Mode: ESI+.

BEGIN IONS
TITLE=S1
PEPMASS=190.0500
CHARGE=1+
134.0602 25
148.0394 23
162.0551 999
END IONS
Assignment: Likely formula C10H7NO3 ([M+H]+, ion C10H8NO3+). Retention time: 5.7 min. CE 30.
Ranked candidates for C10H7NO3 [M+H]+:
- Kynurenic acid, O=C(O)c1cc(=O)c2ccccc2[nH]1: 36%
- 8-hydroxy-2-quinolinecarboxylic acid, O=C(O)c1ccc2cccc(O)c2n1: 9%
- none of these: 55%
Assigned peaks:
- 162.0551 = C9H8NO2+ (loss of CO)

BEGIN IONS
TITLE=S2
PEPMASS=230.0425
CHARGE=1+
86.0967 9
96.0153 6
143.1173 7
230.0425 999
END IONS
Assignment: Composition C10H9NNaO4+; not identified further. This ion alone may not settle the call. Retention time: 5.7 min. CE 30.

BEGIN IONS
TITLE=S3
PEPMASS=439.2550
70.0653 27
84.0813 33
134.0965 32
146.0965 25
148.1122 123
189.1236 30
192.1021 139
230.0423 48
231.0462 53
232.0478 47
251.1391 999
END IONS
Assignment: Low-mass fragments fit 148.1122 C10H14N+. Formula candidates: C21H35N4O6+, score 0.37. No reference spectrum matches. Retention time: 5.7 min. CE 30.

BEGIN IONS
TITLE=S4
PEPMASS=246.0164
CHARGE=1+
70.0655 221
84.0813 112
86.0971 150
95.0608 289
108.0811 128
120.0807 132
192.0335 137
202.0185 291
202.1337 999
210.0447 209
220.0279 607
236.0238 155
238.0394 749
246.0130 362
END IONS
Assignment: Composition C10H9KNO4+; not identified further. This ion alone may not settle the call. Some main peaks are unassigned, so the spectrum may be mixed. Retention time: 5.7 min. CE 30.

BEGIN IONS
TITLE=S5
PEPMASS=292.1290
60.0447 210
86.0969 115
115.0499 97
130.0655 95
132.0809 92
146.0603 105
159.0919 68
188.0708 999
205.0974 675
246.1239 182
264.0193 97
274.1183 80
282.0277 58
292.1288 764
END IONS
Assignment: [M+H]+ of C14H17N3O4; probably NC(CO)C(=O)NC(Cc1c[nH]c2ccccc12)C(=O)O or a near isomer. Retention time: 5.7 min. CE 30.
Ranked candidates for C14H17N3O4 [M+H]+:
- NC(CO)C(=O)NC(Cc1c[nH]c2ccccc12)C(=O)O: 73%
- none of these: 27%
Assigned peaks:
- 60.0447 = C2H6NO+
- 86.0969 = C5H12N+
- 115.0499 = C4H7N2O2+
- 130.0655 = C9H8N+
- 132.0809 = C9H10N+
- 146.0603 = C9H8NO+
- 159.0919 = C10H11N2+
- 188.0708 = C11H10NO2+
- 205.0974 = C11H13N2O2+ (loss of C3H5NO2)
- 246.1239 = C13H16N3O2+ (loss of CH2O2)
- 274.1183 = C14H16N3O3+ (loss of H2O)
- 292.1288 = C14H18N3O4+ (precursor)

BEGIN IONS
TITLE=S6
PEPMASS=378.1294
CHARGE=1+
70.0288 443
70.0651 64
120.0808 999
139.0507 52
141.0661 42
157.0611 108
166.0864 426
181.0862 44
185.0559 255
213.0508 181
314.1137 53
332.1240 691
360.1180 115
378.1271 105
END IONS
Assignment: Tentatively Asp-Asp-Phe, NC(CC(=O)O)C(=O)NC(CC(=O)O)C(=O)NC(Cc1ccccc1)C(=O)O or a related isomer (C17H21N3O8, [M+H-H2O]+). Retention time: 5.7 min. CE 30.
Ranked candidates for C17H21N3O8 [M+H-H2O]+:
- Asp-Asp-Phe, NC(CC(=O)O)C(=O)NC(CC(=O)O)C(=O)NC(Cc1ccccc1)C(=O)O: 33%
- none of these: 67%
Assigned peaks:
- 70.0288 = C3H4NO+
- 70.0651 = C4H8N+
- 120.0808 = C8H10N+
- 139.0507 = C6H7N2O2+
- 141.0661 = C6H9N2O2+
- 157.0611 = C6H9N2O3+
- 166.0864 = C9H12NO2+
- 181.0862 = C10H13O3+
- 185.0559 = C7H9N2O4+
- 213.0508 = C8H9N2O5+
- 314.1137 = C16H16N3O4+ (loss of CH2O2 + H2O)
- 332.1240 = C16H18N3O5+ (loss of CH2O2)
- 378.1271 = C17H20N3O7+ (precursor)

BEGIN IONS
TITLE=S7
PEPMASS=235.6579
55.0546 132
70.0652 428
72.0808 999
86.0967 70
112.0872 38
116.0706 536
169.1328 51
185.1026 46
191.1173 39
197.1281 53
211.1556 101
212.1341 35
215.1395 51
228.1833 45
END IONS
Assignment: No formula scored well. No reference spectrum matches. Retention time: 5.7 min. CE 30.

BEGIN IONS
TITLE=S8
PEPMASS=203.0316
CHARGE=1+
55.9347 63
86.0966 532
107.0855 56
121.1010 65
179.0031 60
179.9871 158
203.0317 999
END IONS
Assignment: No formula scored well. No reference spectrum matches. Retention time: 5.7 min. CE 30.

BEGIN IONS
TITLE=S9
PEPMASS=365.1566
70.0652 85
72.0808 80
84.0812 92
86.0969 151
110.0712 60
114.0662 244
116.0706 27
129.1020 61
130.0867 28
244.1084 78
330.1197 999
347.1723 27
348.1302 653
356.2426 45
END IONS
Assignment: Tentative composition C15H21N6O5+. The call may need more than this one scan. Retention time: 5.7 min. CE 30.
Assigned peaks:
- 70.0652 = C4H8N+
- 72.0808 = C4H10N+
- 84.0812 = C5H10N+
- 86.0969 = C5H12N+
- 110.0712 = C5H8N3+
- 114.0662 = C4H8N3O+
- 129.1020 = C6H13N2O+
- 244.1084 = C13H14N3O2+
- 330.1197 = C15H16N5O4+ (loss of H2O + NH3)
- 348.1302 = C15H18N5O5+ (loss of NH3)

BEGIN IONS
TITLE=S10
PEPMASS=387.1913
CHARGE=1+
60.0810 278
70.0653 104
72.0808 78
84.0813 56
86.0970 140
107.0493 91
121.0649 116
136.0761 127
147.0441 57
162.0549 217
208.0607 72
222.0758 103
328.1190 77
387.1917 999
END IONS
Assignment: Likely formula C21H27N2O5 ([M]+, ion C21H27N2O5+). Retention time: 5.8 min. CE 30.
Ranked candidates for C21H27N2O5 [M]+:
- C[N+](C)(C)C(Cc1ccc(O)cc1)C(=O)NC(Cc1ccc(O)cc1)C(=O)O (in silico): 22%
- none of these: 78%
Assigned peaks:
- 60.0810 = C3H10N+
- 70.0653 = C4H8N+
- 72.0808 = C4H10N+
- 84.0813 = C5H10N+
- 86.0970 = C5H12N+
- 107.0493 = C7H7O+
- 121.0649 = C8H9O+
- 136.0761 = C8H10NO+
- 147.0441 = C9H7O2+
- 162.0549 = C9H8NO2+
- 208.0607 = C10H10NO4+
- 222.0758 = C11H12NO4+
- 328.1190 = C18H18NO5+ (loss of C3H9N)
- 387.1917 = C21H27N2O5+ (precursor)

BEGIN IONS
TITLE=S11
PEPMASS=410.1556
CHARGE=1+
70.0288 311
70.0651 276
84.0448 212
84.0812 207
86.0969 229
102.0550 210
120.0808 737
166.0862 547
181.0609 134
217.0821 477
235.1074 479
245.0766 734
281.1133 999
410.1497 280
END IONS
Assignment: Tentatively Asp-Glu-Phe, NC(CC(=O)O)C(=O)NC(CCC(=O)O)C(=O)NC(Cc1ccccc1)C(=O)O or a related isomer (C18H23N3O8, [M+H]+). Retention time: 5.8 min. CE 30.
Ranked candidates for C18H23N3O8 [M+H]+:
- Asp-Glu-Phe, NC(CC(=O)O)C(=O)NC(CCC(=O)O)C(=O)NC(Cc1ccccc1)C(=O)O: 28%
- Glu-Asp-Phe, NC(CCC(=O)O)C(=O)NC(CC(=O)O)C(=O)NC(Cc1ccccc1)C(=O)O: 12%
- none of these: 60%
Assigned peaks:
- 70.0288 = C3H4NO+
- 70.0651 = C4H8N+
- 84.0448 = C4H6NO+
- 84.0812 = C5H10N+
- 86.0969 = C5H12N+
- 102.0550 = C4H8NO2+
- 120.0808 = C8H10N+
- 166.0862 = C9H12NO2+
- 181.0609 = C8H9N2O3+
- 217.0821 = C8H13N2O5+
- 235.1074 = C12H15N2O3+
- 245.0766 = C9H13N2O6+
- 281.1133 = C13H17N2O5+

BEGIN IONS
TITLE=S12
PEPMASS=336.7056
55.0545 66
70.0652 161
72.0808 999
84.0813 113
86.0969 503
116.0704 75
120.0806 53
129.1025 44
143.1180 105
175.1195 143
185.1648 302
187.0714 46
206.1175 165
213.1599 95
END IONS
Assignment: Low-mass fragments fit 120.0806 C8H10N+, 116.0704 C5H10NO2+, 86.0969 C5H12N+, 84.0813 C5H10N+, 72.0808 C4H10N+, 70.0652 C4H8N+, 55.0545 C4H7+. No formula scored well. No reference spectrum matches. Retention time: 5.8 min. CE 30.

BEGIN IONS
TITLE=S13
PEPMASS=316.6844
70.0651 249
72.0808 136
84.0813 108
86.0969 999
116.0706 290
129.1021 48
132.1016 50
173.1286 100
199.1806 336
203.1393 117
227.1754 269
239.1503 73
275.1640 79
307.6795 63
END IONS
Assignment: Low-mass fragments fit 116.0706 C5H10NO2+, 86.0969 C5H12N+, 84.0813 C5H10N+, 72.0808 C4H10N+, 70.0651 C4H8N+. No formula scored well. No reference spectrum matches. The spectrum may be mixed. Retention time: 5.8 min. CE 30.

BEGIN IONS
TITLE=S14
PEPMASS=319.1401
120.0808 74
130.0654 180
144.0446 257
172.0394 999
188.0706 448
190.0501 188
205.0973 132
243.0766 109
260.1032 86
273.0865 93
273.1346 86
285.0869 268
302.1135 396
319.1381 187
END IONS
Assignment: Tentatively Asn-Trp, NC(=O)CC(N)C(=O)NC(Cc1c[nH]c2ccccc12)C(=O)O or a related isomer (C15H18N4O4, [M+H]+). The spectrum may be mixed. Retention time: 5.8 min. CE 30.
Ranked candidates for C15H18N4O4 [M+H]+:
- Asn-Trp, NC(=O)CC(N)C(=O)NC(Cc1c[nH]c2ccccc12)C(=O)O: 60%
- none of these: 40%
Assigned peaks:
- 120.0808 = C8H10N+
- 130.0654 = C9H8N+
- 144.0446 = C9H6NO+
- 172.0394 = C10H6NO2+
- 188.0706 = C11H10NO2+
- 190.0501 = C10H8NO3+
- 205.0973 = C11H13N2O2+
- 243.0766 = C13H11N2O3+ (loss of C2H8N2O)
- 260.1032 = C13H14N3O3+ (loss of C2H5NO)
- 273.0865 = C14H13N2O4+ (loss of CH6N2)
- 273.1346 = C14H17N4O2+ (loss of CH2O2)
- 302.1135 = C15H16N3O4+ (loss of NH3)
- 319.1381 = C15H19N4O4+ (precursor)

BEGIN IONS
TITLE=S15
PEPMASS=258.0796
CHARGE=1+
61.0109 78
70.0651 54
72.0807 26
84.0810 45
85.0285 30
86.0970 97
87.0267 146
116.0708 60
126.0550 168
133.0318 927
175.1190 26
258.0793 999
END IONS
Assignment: Formula candidates: C11H16NO4S+, score 0.87. Under C11H16NO4S+: main product ions: 133.0318 C5H9O2S+, 126.0550 C6H8NO2+, 116.0708 C5H10NO2+, 87.0267 C4H7S+, 86.0970 C5H12N+, 84.0810 C5H10N+, 70.0651 C4H8N+, 61.0109 C2H5S+. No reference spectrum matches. Retention time: 5.8 min. CE 30.

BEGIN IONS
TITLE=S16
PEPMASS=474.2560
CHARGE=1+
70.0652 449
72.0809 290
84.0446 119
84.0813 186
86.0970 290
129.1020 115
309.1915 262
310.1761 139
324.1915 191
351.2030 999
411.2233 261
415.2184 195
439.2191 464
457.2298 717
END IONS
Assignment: Tentative composition C20H36N5O8+. Retention time: 5.8 min. CE 30.
Assigned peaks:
- 70.0652 = C4H8N+
- 72.0809 = C4H10N+
- 84.0446 = C4H6NO+
- 84.0813 = C5H10N+
- 86.0970 = C5H12N+
- 129.1020 = C6H13N2O+
- 310.1761 = C15H24N3O4+
- 324.1915 = C16H26N3O4+
- 351.2030 = C17H27N4O4+
- 411.2233 = C19H31N4O6+ (loss of CH5NO2)
- 415.2184 = C18H31N4O7+ (loss of C2H5NO)
- 439.2191 = C20H31N4O7+ (loss of H2O + NH3)
- 457.2298 = C20H33N4O8+ (loss of NH3)

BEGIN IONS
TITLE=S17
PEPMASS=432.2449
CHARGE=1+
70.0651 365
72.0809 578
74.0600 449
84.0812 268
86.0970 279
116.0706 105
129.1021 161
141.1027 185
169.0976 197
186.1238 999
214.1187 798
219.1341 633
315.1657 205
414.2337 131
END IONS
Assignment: Likely formula C18H33N5O7 ([M+H]+, ion C18H34N5O7+). Retention time: 5.8 min. CE 30.
Ranked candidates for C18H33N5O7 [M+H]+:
- CC(C)CC(NC(=O)C(NC(=O)C(N)CC(N)=O)C(C)C)C(=O)NC(CO)C(=O)O (in silico): 12%
- none of these: 88%
Assigned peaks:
- 70.0651 = C4H8N+
- 72.0809 = C4H10N+
- 74.0600 = C3H8NO+
- 84.0812 = C5H10N+
- 86.0970 = C5H12N+
- 116.0706 = C5H10NO2+
- 129.1021 = C6H13N2O+
- 141.1027 = C7H13N2O+
- 169.0976 = C8H13N2O2+
- 186.1238 = C8H16N3O2+
- 214.1187 = C9H16N3O3+
- 219.1341 = C9H19N2O4+
- 315.1657 = C13H23N4O5+
- 414.2337 = C18H32N5O6+ (loss of H2O)

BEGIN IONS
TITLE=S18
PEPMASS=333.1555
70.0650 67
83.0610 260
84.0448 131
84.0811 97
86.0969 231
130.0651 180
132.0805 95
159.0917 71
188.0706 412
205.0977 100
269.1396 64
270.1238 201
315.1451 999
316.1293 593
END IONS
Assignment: Tentatively Glutaminyl-tryptophan, NC(=O)CCC(N)C(=O)NC(Cc1c[nH]c2ccccc12)C(=O)O or a related isomer (C16H20N4O4, [M+H]+). Class: Carboxylic acids and derivatives. Retention time: 5.8 min. CE 30.
Ranked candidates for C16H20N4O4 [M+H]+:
- Glutaminyl-tryptophan, NC(=O)CCC(N)C(=O)NC(Cc1c[nH]c2ccccc12)C(=O)O: 64%
- NC(=O)C(N)CCC(=O)NC(Cc1c[nH]c2ccccc12)C(=O)O: 4%
- none of these: 32%
Assigned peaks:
- 70.0650 = C4H8N+
- 83.0610 = C4H7N2+
- 84.0448 = C4H6NO+
- 84.0811 = C5H10N+
- 86.0969 = C5H12N+
- 130.0651 = C9H8N+
- 132.0805 = C9H10N+
- 159.0917 = C10H11N2+
- 188.0706 = C11H10NO2+
- 205.0977 = C11H13N2O2+
- 269.1396 = C15H17N4O+ (loss of CH2O2 + H2O)
- 270.1238 = C15H16N3O2+ (loss of CH5NO2)
- 315.1451 = C16H19N4O3+ (loss of H2O)
- 316.1293 = C16H18N3O4+ (loss of NH3)

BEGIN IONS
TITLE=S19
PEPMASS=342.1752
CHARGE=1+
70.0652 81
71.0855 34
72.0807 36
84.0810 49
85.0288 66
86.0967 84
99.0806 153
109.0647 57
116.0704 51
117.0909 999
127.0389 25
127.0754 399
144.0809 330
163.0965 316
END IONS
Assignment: Tentative composition C13H28NO9+. Retention time: 5.8 min. CE 30.
Assigned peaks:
- 85.0288 = C4H5O2+
- 99.0806 = C6H11O+
- 109.0647 = C7H9O+
- 117.0909 = C6H13O2+
- 127.0754 = C7H11O2+
- 163.0965 = C7H15O4+

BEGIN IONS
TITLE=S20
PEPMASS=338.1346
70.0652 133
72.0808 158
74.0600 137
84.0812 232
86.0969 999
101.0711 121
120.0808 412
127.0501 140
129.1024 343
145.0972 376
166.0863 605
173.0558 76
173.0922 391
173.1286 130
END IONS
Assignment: Tentatively Gly-Asp-Phe, NCC(=O)NC(CC(=O)O)C(=O)NC(Cc1ccccc1)C(=O)O or a related isomer (C15H19N3O6, [M+H]+). The spectrum may be mixed. Retention time: 5.8 min. CE 30.
Ranked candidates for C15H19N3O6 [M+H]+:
- Gly-Asp-Phe, NCC(=O)NC(CC(=O)O)C(=O)NC(Cc1ccccc1)C(=O)O: 41%
- none of these: 59%
Assigned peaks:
- 70.0652 = C4H8N+
- 72.0808 = C4H10N+
- 74.0600 = C3H8NO+
- 84.0812 = C5H10N+
- 86.0969 = C5H12N+
- 101.0711 = C4H9N2O+
- 120.0808 = C8H10N+
- 127.0501 = C5H7N2O2+
- 129.1024 = C6H13N2O+
- 145.0972 = C6H13N2O2+
- 166.0863 = C9H12NO2+
- 173.0558 = C6H9N2O4+
- 173.0922 = C7H13N2O3+

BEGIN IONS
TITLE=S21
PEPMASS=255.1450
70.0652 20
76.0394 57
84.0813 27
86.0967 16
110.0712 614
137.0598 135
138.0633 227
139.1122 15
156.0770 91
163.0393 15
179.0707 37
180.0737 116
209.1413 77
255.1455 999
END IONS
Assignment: Tentatively histidyl-dl-valine, CC(C)C(NC(=O)C(N)Cc1cnc[nH]1)C(=O)O or a related isomer (C11H18N4O3, [M+H]+). Retention time: 5.9 min. CE 30.
Assigned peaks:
- 76.0394 = C2H6NO2+
- 84.0813 = C5H10N+
- 110.0712 = C5H8N3+
- 137.0598 = C8H9O2+
- 156.0770 = C6H10N3O2+ (loss of C5H9NO)
- 255.1455 = C11H19N4O3+ (precursor)

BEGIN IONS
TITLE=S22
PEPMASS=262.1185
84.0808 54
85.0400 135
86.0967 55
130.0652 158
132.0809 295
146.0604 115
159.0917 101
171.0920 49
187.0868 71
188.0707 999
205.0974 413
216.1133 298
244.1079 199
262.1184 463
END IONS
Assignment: Tentatively Glycyl-tryptophan, NCC(=O)NC(Cc1c[nH]c2ccccc12)C(=O)O or a related isomer (C13H15N3O3, [M+H]+). Class: Carboxylic acids and derivatives. Retention time: 5.9 min. CE 30.
Ranked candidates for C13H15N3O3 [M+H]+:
- Glycyl-tryptophan, NCC(=O)NC(Cc1c[nH]c2ccccc12)C(=O)O: 68%
- none of these: 32%
Assigned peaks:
- 84.0808 = C5H10N+
- 85.0400 = C3H5N2O+
- 86.0967 = C5H12N+
- 130.0652 = C9H8N+
- 132.0809 = C9H10N+
- 146.0604 = C9H8NO+
- 159.0917 = C10H11N2+
- 171.0920 = C11H11N2+ (loss of C2H5NO3)
- 187.0868 = C11H11N2O+ (loss of C2H5NO2)
- 188.0707 = C11H10NO2+ (loss of C2H6N2O)
- 205.0974 = C11H13N2O2+ (loss of C2H3NO)
- 216.1133 = C12H14N3O+ (loss of CH2O2)
- 244.1079 = C13H14N3O2+ (loss of H2O)
- 262.1184 = C13H16N3O3+ (precursor)

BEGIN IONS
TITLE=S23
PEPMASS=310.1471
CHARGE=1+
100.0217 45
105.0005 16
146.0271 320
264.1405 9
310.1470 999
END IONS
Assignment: Likely formula C16H23NO3S ([M+H]+, ion C16H24NO3S+). Class: Carboxylic acids and derivatives. A better scan would help confirm this. Retention time: 5.9 min. CE 30.
Ranked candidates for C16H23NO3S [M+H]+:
- CCC(C)(C)c1ccc(OCC2NC(C(=O)O)CS2)cc1: 15%
- Cc1ccc(C(C)(C)C)c(OCC2NC(C(=O)O)CS2)c1: 4%
- none of these: 81%
Assigned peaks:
- 100.0217 = C4H6NS+
- 105.0005 = C3H5O2S+
- 146.0271 = C5H8NO2S+
- 310.1470 = C16H24NO3S+ (precursor)

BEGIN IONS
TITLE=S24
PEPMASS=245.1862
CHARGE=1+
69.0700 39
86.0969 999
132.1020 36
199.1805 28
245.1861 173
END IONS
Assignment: Tentatively H-Leu-Ile-OH, CCC(C)C(NC(=O)C(N)CC(C)C)C(=O)O or a related isomer (C12H24N2O3, [M+H]+). Retention time: 5.9 min. CE 30.
Ranked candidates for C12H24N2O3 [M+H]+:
- Isoleucylisoleucine, CCC(C)C(N)C(=O)NC(C(=O)O)C(C)CC: 6%
- Leucylleucine, CC(C)CC(N)C(=O)NC(CC(C)C)C(=O)O: 5%
- H-Leu-Ile-OH, CCC(C)C(NC(=O)C(N)CC(C)C)C(=O)O: 5%
- H-Ile-Leu-OH, CCC(C)C(N)C(=O)NC(CC(C)C)C(=O)O: 4%
- none of these: 80%
Assigned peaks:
- 86.0969 = C5H12N+
- 245.1861 = C12H25N2O3+ (precursor)

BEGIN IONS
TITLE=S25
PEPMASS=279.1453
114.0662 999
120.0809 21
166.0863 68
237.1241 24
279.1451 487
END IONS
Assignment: [M+H]+ of C13H18N4O3; probably CN(CC(=O)NC(Cc1ccccc1)C(=O)O)C(=N)N or a near isomer. Retention time: 5.9 min. CE 30.
Ranked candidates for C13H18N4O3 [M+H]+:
- CN(CC(=O)NC(Cc1ccccc1)C(=O)O)C(=N)N: 71%
- none of these: 29%
Assigned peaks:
- 114.0662 = C4H8N3O+
- 166.0863 = C9H12NO2+
- 279.1451 = C13H19N4O3+ (precursor)

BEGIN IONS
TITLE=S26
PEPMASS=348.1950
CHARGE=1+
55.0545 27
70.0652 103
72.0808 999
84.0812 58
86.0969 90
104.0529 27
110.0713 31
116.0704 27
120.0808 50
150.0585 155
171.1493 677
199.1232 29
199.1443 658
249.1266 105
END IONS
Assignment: Tentatively Val-Val-Met, CSCCC(NC(=O)C(NC(=O)C(N)C(C)C)C(C)C)C(=O)O or a related isomer (C15H29N3O4S, [M+H]+). Retention time: 5.9 min. CE 30.
Ranked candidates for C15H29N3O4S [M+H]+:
- Val-Val-Met, CSCCC(NC(=O)C(NC(=O)C(N)C(C)C)C(C)C)C(=O)O: 55%
- none of these: 45%
Assigned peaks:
- 70.0652 = C4H8N+
- 72.0808 = C4H10N+
- 84.0812 = C5H10N+
- 86.0969 = C5H12N+
- 120.0808 = C8H10N+
- 150.0585 = C5H12NO2S+
- 171.1493 = C9H19N2O+
- 199.1443 = C10H19N2O2+
- 249.1266 = C10H21N2O3S+ (loss of C5H9NO)

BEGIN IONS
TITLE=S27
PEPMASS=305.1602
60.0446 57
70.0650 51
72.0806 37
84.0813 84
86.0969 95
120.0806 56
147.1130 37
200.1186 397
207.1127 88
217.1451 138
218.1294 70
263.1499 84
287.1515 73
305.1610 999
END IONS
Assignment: Precursor loses C2H2O to 263.1499. Formula candidates: C15H21N4O3+, score 0.83. Top candidate: [M+H]+ of C15H20N4O3. Under C15H21N4O3+: peaks explained: 263.1499 C13H19N4O2+, 218.1294 C12H16N3O+, 217.1451 C12H17N4+, 207.1127 C11H15N2O2+, 200.1186 C12H14N3+, 147.1130 C6H15N2O2+, 120.0806 C8H10N+, 86.0969 C5H12N+, 84.0813 C5H10N+, 72.0806 C4H10N+, 70.0650 C4H8N+, 60.0446 C2H6NO+. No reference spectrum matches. Retention time: 5.9 min. CE 30.

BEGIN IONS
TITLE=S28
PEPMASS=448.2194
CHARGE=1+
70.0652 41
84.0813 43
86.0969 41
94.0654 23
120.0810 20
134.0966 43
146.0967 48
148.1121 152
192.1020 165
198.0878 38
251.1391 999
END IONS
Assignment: Low-mass fragments fit 148.1121 C10H14N+. No formula scored well. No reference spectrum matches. Retention time: 5.9 min. CE 30.

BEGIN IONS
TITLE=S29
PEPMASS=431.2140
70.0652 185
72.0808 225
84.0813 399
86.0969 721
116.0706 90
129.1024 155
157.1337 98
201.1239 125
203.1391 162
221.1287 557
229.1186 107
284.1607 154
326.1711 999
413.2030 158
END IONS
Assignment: Likely formula C18H30N4O8 ([M+H]+, ion C18H31N4O8+). The spectrum may be mixed. Retention time: 5.9 min. CE 30.
Assigned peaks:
- 70.0652 = C4H8N+
- 72.0808 = C4H10N+
- 84.0813 = C5H10N+
- 86.0969 = C5H12N+
- 116.0706 = C5H10NO2+
- 129.1024 = C6H13N2O+
- 157.1337 = C8H17N2O+
- 201.1239 = C9H17N2O3+
- 203.1391 = C9H19N2O3+
- 221.1287 = C12H17N2O2+
- 229.1186 = C10H17N2O4+
- 284.1607 = C13H22N3O4+
- 326.1711 = C15H24N3O5+
- 413.2030 = C18H29N4O7+ (loss of H2O)

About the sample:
Instrument: Thermo Q Exactive Orbitrap
Preparation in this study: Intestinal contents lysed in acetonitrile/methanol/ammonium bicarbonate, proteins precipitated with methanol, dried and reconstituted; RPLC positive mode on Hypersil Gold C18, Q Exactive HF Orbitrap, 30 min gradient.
Run type: pooled QC
Sample: chromatography: Reversed phase; Thermo Hypersil GOLD aQ (100 x 2.1mm,1.9um); material: Feces
Dataset: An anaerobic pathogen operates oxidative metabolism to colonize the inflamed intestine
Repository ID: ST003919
